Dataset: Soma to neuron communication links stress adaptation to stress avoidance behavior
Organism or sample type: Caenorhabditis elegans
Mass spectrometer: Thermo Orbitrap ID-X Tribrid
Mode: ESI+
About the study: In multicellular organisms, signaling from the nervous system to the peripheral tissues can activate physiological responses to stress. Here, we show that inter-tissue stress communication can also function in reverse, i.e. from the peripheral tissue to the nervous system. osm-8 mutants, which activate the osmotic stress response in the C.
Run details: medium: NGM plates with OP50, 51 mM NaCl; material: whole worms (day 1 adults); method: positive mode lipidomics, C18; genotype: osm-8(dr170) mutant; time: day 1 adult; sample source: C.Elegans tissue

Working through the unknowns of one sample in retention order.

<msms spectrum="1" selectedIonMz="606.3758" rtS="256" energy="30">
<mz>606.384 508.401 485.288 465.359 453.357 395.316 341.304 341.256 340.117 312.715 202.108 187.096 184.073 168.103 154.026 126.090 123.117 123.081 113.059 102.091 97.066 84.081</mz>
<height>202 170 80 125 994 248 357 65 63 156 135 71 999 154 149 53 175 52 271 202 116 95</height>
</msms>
Best ion formula, uncertain: C30H57NO9P+. This spectrum alone may not be enough to confirm it. Estimated probability 0.82. The spectrum may be mixed.
Fragment ions: 84.081: C5H10N+; 97.066: C6H9O+; 102.091: C5H12NO+; 113.059: C6H9O2+; 123.117: C9H15+; 126.090: C7H12NO+; 154.026: C3H9NO4P+; 184.073: C5H15NO4P+; 187.096: C9H15O4+; 202.108: C9H16NO4+; 341.304: C21H41O3+; 453.357: C27H49O5+; 485.288: C22H46O9P+

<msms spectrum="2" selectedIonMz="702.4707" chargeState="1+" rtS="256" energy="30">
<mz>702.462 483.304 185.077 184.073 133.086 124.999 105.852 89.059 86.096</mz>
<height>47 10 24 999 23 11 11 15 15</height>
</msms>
Best ion formula, uncertain: C37H69NO9P+.
Fragment ions: 184.073: C5H15NO4P+; 702.462: C37H69NO9P+ precursor

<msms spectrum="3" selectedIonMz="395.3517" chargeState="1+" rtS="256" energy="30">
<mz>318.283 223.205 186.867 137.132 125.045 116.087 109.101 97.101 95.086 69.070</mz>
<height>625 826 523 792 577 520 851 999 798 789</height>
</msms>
Best ion formula, uncertain: C25H47O3+. Estimated probability 0.67. The spectrum may be mixed.
Fragment ions: 69.070: C5H9+; 95.086: C7H11+; 97.101: C7H13+; 109.101: C8H13+; 137.132: C10H17+; 223.205: C15H27O+

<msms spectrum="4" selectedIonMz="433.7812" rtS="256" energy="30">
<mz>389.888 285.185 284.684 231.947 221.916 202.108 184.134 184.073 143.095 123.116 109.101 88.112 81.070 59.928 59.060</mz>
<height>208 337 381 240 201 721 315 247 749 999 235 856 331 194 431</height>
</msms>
By mass alone: 109.101 C8H13+, 88.112 C5H14N+, 81.070 C6H9+, 59.060 C2H7N2+. No confident formula. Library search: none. The spectrum may be mixed.

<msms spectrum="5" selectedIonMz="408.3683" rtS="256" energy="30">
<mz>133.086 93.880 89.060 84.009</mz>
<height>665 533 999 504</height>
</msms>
Likely formula C22H46O5 ([M+NH4]+, ion C22H50NO5+). Class: Organooxygen compounds. This scan alone may not settle the call. Estimated probability 0.79. The spectrum may be mixed.
Possible structures for C22H46O5 [M+NH4]+ (probability): 2-[2-[2-(2-tetradecoxyethoxy)ethoxy]ethoxy]ethanol, CCCCCCCCCCCCCCOCCOCCOCCOCCO, p=0.24; not listed, p=0.76

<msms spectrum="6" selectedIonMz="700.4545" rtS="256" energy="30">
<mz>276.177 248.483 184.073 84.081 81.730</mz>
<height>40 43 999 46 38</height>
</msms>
Probably PS 31:2, C37H68NO10P, as [M+H-H2O]+. This scan alone may not settle the call. Estimated probability 0.77.
Fragment ions: 84.081: C5H10N+; 184.073: C5H15NO4P+

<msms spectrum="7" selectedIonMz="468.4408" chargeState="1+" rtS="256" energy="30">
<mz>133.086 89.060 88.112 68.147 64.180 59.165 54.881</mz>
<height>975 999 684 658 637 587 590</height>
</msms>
Best ion formula, uncertain: C29H58NO3+. Estimated probability 0.89. The spectrum may be mixed.
Fragment ions: 88.112: C5H14N+

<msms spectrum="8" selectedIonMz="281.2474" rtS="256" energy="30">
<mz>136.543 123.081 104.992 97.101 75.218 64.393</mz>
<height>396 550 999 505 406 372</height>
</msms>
Best ion formula, uncertain: C18H33O2+. Much of the strong signal is not assigned to this ion. The spectrum may be mixed.

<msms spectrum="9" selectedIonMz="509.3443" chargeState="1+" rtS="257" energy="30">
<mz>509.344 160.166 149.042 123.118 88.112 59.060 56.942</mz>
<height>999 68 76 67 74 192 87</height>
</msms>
Ion formula C27H50NaO7+; adduct and structure open. This ion alone may not settle the call.

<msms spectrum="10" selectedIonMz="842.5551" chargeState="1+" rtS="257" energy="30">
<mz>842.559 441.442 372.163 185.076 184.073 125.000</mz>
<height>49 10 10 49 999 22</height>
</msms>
Best ion formula, uncertain: C45H81NO11P+. Estimated probability 0.58.
Fragment ions: 184.073: C5H15NO4P+; 842.559: C45H81NO11P+ precursor

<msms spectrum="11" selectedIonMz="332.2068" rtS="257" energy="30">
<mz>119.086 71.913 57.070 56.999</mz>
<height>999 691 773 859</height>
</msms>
Best ion formula, uncertain: C16H30NO6+. This scan alone may not settle the call. Estimated probability 0.88.
Fragment ions: 57.070: C4H9+; 119.086: C9H11+

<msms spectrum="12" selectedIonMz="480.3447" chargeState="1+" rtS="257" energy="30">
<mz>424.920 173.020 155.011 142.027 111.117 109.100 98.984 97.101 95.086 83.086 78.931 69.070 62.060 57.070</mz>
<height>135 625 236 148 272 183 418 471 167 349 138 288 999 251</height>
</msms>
Probably LPE O-19:1, C24H50NO6P, as [M+H]+. Estimated probability 0.79.
Fragment ions: 57.070: C4H9+; 62.060: C2H8NO+; 69.070: C5H9+; 83.086: C6H11+; 95.086: C7H11+; 97.101: C7H13+; 98.984: H4O4P+; 109.100: C8H13+; 111.117: C8H15+; 142.027: C2H9NO4P+; 155.011: C3H8O5P+; 173.020: C3H10O6P+

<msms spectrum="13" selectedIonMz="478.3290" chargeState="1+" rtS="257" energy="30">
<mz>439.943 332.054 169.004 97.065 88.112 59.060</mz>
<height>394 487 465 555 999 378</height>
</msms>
Probably LPE O-19:2, C24H48NO6P, as [M+H]+. This scan alone may not settle the call. Estimated probability 0.86. The spectrum may be mixed.
Fragment ions: 88.112: C5H14N+; 97.065: C6H9O+; 169.004: C7H6O3P+

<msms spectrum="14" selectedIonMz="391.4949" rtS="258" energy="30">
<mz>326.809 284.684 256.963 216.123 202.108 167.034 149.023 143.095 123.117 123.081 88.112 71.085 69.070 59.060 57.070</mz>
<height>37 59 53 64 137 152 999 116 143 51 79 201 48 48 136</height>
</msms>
By mass alone: 123.117 C9H15+, 88.112 C5H14N+, 71.085 C5H11+, 57.070 C4H9+. No confident formula. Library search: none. The spectrum may be mixed.

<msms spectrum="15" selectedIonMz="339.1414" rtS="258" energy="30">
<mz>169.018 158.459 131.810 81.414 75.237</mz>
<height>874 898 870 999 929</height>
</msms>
Ion formula C15H24NaO7+; adduct and structure open. This ion alone may not settle the call. Much of the strong signal is not assigned to this ion. The spectrum may be mixed.

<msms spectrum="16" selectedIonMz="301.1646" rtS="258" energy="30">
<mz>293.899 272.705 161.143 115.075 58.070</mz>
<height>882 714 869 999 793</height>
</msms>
Ion formula C15H25O6+; adduct and structure open. This ion alone may not settle the call. Much of the strong signal is not assigned to this ion.
